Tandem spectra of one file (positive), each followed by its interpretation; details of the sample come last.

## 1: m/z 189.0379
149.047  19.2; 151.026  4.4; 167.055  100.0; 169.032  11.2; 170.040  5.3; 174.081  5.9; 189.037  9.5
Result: Likely siloxane background ion. It comes off at 141 s.

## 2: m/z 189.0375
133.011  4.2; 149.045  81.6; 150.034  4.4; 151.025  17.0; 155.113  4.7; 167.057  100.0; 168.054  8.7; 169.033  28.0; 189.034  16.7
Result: Likely siloxane background ion. It comes off at 143 s.

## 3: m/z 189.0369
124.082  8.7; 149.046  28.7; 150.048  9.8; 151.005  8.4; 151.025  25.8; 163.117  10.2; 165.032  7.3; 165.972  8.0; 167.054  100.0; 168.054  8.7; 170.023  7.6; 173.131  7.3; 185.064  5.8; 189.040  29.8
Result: Likely siloxane background ion. It comes off at 145 s.

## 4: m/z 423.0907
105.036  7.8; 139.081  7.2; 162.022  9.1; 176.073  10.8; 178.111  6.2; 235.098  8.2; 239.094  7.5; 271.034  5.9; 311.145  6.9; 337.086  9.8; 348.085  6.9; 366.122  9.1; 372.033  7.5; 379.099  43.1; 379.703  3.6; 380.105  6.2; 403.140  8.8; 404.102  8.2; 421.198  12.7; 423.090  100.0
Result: Tentative composition C17H20NaO11+. This scan alone may not settle the call. It comes off at 146 s.

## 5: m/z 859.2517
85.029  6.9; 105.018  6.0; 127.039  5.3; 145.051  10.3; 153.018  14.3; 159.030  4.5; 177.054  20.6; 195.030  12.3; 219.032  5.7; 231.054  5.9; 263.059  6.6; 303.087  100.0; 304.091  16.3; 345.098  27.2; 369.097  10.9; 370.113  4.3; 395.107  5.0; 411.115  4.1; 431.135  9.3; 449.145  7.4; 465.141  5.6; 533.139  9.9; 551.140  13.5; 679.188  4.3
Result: Ion C37H47O23+, likely [M+H]+ of C37H46O23; structure open. It comes off at 147 s.
Peak assignments: 85.029 = C4H5O2+; 105.018 = C3H5O4+; 127.039 = C6H7O3+; 153.018 = C7H5O4+; 177.054 = C10H9O3+; 195.030 = C9H7O5+; 219.032 = C4H11O10+; 263.059 = C6H15O11+; 303.087 = C16H15O6+; 345.098 = C18H17O7+; 369.097 = C20H17O7+; 395.107 = C29H15O2+

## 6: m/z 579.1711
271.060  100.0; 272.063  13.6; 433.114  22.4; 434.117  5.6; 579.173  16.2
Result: [M+H]+ of C27H30O14; a weak lead is Isorhoifolin, CC1OC(OCC2OC(Oc3cc(O)c4c(=O)cc(-c5ccc(O)cc5)oc4c3)C(O)C(O)C2O)C(O)C(O)C1O or something close to it. It comes off at 148 s.
Structure candidates for C27H30O14 [M+H]+, most likely first: Isorhoifolin, CC1OC(OCC2OC(Oc3cc(O)c4c(=O)cc(-c5ccc(O)cc5)oc4c3)C(O)C(O)C2O)C(O)C(O)C1O: 0.68; something else: 0.32
Peak assignments: 271.060 = C15H11O5+; 433.114 = C21H21O10+; 579.173 = C27H31O14+ (precursor)

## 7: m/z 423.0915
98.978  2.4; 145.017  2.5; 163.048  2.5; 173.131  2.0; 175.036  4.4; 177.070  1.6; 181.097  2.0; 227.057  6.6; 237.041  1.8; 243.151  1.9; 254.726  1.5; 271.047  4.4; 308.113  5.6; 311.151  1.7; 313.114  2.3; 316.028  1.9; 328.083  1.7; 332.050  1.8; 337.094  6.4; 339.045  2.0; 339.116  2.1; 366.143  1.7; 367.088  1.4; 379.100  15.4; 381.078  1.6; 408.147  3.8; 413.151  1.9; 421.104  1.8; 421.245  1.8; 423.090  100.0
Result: Tentative composition C17H20NaO11+. This scan alone may not settle the call. It comes off at 148 s.

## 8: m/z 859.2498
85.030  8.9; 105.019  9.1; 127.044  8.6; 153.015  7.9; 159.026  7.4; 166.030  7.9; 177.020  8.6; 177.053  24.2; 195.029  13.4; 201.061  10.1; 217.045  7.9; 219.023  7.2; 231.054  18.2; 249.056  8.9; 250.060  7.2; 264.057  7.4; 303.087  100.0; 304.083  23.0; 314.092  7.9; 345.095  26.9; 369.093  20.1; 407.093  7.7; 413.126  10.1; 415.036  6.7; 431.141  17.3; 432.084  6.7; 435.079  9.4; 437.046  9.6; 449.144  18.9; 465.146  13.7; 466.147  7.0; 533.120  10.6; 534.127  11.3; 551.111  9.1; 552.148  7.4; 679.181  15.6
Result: Tentative composition C37H47O23+. It comes off at 148 s.
Peak assignments: 105.019 = C3H5O4+; 177.053 = C10H9O3+; 195.029 = C9H7O5+; 201.061 = C5H13O8+; 249.056 = C16H9O3+; 303.087 = C16H15O6+; 345.095 = C18H17O7+; 369.093 = C20H17O7+; 413.126 = C15H25O13+; 533.120 = C14H29O21+; 551.111 = C17H27O20+; 679.181 = C31H35O17+

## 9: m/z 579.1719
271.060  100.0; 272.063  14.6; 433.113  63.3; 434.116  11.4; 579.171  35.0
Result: [M+H]+ of C27H30O14; a weak lead is Isorhoifolin, CC1OC(OCC2OC(Oc3cc(O)c4c(=O)cc(-c5ccc(O)cc5)oc4c3)C(O)C(O)C2O)C(O)C(O)C1O or something close to it. It comes off at 149 s.
Structure candidates for C27H30O14 [M+H]+, most likely first: Isorhoifolin, CC1OC(OCC2OC(Oc3cc(O)c4c(=O)cc(-c5ccc(O)cc5)oc4c3)C(O)C(O)C2O)C(O)C(O)C1O: 0.68; something else: 0.32
Peak assignments: 271.060 = C15H11O5+; 433.113 = C21H21O10+; 579.171 = C27H31O14+ (precursor)

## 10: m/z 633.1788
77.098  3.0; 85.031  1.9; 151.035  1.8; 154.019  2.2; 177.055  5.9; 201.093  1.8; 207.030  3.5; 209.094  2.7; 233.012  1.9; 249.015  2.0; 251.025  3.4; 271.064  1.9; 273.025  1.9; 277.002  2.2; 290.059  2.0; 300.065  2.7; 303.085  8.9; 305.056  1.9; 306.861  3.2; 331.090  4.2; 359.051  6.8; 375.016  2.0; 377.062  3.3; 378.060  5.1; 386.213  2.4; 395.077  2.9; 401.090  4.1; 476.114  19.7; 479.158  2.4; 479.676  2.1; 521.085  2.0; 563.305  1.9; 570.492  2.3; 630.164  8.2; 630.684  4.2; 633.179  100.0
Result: Tentative composition C28H34NaO15+. This scan alone may not settle the call. It comes off at 149 s.
Peak assignments: 151.035 = C6H8NaO3+; 177.055 = C10H9O3+; 207.030 = C10H7O5+; 233.012 = C4H9O11+; 251.025 = C4H11O12+; 271.064 = C8H15O10+; 273.025 = C10H9O9+; 277.002 = C5H9O13+; 331.090 = C19H16NaO4+; 377.062 = C19H14NaO7+; 479.158 = C23H27O11+; 521.085 = C21H22NaO14+; 633.179 = C28H34NaO15+ (precursor)

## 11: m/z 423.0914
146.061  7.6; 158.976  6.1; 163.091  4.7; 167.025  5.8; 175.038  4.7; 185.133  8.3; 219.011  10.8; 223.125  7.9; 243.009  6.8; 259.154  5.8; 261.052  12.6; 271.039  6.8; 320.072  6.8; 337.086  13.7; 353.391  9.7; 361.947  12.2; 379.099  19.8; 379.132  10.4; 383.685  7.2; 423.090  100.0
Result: Tentative composition C17H20NaO11+. This scan alone may not settle the call. It comes off at 149 s.
Peak assignments: 158.976 = CH3O9+; 175.038 = C10H7O3+; 243.009 = C7H8NaO8+; 271.039 = C9H12NaO8+; 337.086 = C14H18NaO8+; 379.099 = C16H20NaO9+; 423.090 = C17H20NaO11+ (precursor)

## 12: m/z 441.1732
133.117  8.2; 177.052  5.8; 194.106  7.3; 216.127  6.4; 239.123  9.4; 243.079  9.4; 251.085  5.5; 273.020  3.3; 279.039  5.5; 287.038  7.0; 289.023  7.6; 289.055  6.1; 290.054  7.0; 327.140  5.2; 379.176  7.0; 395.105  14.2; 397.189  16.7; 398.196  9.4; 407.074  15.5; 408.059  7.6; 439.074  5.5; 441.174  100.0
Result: Tentative composition C19H30NaO10+. This scan alone may not settle the call. It comes off at 150 s.

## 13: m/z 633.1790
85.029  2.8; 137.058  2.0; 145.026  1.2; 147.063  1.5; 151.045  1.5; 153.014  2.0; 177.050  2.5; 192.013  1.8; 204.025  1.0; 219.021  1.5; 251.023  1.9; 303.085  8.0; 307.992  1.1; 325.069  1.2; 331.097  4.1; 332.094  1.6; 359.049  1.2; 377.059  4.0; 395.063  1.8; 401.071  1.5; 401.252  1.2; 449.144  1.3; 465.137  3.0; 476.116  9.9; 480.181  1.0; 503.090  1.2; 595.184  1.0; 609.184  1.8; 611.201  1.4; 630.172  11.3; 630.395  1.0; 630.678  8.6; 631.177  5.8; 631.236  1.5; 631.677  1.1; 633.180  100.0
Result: Ion formula C28H34NaO15+; adduct and structure open. It comes off at 151 s.
Peak assignments: 85.029 = C4H5O2+; 153.014 = C5H6NaO4+; 177.050 = C8H10NaO3+; 251.023 = C4H11O12+; 377.059 = C19H14NaO7+; 395.063 = C17H15O11+; 609.184 = C28H33O15+; 633.180 = C28H34NaO15+ (precursor)

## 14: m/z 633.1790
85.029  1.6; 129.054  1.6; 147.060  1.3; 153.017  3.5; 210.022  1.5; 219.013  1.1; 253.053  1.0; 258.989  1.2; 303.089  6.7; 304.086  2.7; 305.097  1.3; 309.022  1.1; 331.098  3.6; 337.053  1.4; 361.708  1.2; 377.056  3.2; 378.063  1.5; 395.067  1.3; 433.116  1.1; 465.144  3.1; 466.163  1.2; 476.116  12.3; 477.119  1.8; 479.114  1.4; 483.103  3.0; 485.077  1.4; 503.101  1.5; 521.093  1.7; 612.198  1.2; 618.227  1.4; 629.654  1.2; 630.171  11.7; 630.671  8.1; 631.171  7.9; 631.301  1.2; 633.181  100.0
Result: Likely COc1cc(C2CC(=O)c3c(O)cc(OC4OC(CO)C(O)C(O)C4OC4OC(C)C(O)C(O)C4O)cc3O2)ccc1O or a close isomer (C28H34O15, [M+Na]+). It comes off at 152 s.
Structure candidates for C28H34O15 [M+Na]+, most likely first: Hesperidin, COc1ccc(C2CC(=O)c3c(O)cc(OC4OC(COC5OC(C)C(O)C(O)C5O)C(O)C(O)C4O)cc3O2)cc1O: 0.30; Neohesperidin, COc1ccc(C2CC(=O)c3c(O)cc(OC4OC(CO)C(O)C(O)C4OC4OC(C)C(O)C(O)C4O)cc3O2)cc1O: 0.09; Clematin, COc1cc(C2CC(=O)c3c(O)cc(OC4OC(COC5OC(C)C(O)C(O)C5O)C(O)C(O)C4O)cc3O2)ccc1O: 0.07; COc1cc(C2CC(=O)c3c(O)cc(OC4OC(CO)C(O)C(O)C4OC4OC(C)C(O)C(O)C4O)cc3O2)ccc1O: 0.05; COc1ccc(C=CC(=O)c2c(O)cc(OC3OC(CO)C(O)C(O)C3OC3OC(C)C(O)C(O)C3O)cc2O)cc1O: 0.04; something else: 0.45
Peak assignments: 85.029 = C4H5O2+; 129.054 = C6H9O3+; 153.017 = C7H5O4+; 219.013 = C7H7O8+; 258.989 = C3H8NaO12+; 303.089 = C9H19O11+; 633.181 = C28H34NaO15+ (precursor)

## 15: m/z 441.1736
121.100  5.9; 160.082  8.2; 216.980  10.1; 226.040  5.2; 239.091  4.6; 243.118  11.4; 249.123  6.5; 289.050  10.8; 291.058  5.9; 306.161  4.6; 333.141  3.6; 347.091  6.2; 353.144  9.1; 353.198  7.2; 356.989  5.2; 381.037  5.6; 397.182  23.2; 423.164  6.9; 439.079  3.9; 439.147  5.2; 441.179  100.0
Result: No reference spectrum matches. No formula scored well. Precursor loses H2O to 423.164, CO2 to 397.182. It comes off at 154 s.

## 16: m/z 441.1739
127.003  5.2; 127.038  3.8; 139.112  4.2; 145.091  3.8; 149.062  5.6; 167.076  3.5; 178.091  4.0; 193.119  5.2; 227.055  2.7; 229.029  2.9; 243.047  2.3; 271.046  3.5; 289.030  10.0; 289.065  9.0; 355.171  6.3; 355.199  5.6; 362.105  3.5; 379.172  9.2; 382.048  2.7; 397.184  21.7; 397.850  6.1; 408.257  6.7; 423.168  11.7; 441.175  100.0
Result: Tentative composition C19H30NaO10+. This scan alone may not settle the call. It comes off at 155 s.

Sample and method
Species: Citrus sinensis
MS platform: maXis 4G
This injection: extract: ethanol (100%); material: leaf
Title: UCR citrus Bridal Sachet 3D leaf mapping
